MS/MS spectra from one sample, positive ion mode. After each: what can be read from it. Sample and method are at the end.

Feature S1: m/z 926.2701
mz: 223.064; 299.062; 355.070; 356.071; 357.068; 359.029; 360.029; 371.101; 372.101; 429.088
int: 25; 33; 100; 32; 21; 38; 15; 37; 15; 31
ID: Reads as siloxane background ion. Retention time: 9.6 min.

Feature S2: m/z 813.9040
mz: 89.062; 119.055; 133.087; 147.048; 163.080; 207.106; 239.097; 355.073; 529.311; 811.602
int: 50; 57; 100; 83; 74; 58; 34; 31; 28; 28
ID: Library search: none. Formula: undetermined. Low-mass fragments fit 133.087 C6H13O3+. Possible markers: 133.087 (polyethylene glycol unit). Retention time: 9.5 min.

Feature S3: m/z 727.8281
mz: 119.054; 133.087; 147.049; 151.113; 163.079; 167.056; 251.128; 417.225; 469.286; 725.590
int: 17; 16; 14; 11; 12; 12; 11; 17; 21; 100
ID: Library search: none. Formula: undetermined. Low-mass fragments fit 151.113 C10H15O+, 133.087 C6H13O3+. Possible markers: 133.087 (polyethylene glycol unit). Retention time: 9.5 min.

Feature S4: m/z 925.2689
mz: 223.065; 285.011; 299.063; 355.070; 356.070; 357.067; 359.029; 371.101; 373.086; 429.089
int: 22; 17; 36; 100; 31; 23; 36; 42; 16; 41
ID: Reads as siloxane background ion. Retention time: 9.6 min.

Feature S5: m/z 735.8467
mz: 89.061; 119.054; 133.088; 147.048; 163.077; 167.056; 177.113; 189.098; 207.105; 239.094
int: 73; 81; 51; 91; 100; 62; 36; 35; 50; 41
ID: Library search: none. Formula: undetermined. Low-mass fragments fit 89.061 C4H9O2+. Possible markers: 89.061 (polyethylene glycol unit). Retention time: 9.1 min.

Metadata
Organism or sample type: Homo sapiens
Acquired on: maXis
Sample: side: Right; time: lab visit; treatment: immunosuppressant therapy after organ transplant; extract: methanol 100%; material: face skin swab; clinical group: transplant recipients, chronic illness; method: reverse phase C18, ESI positive, maXis Impact HD
Study: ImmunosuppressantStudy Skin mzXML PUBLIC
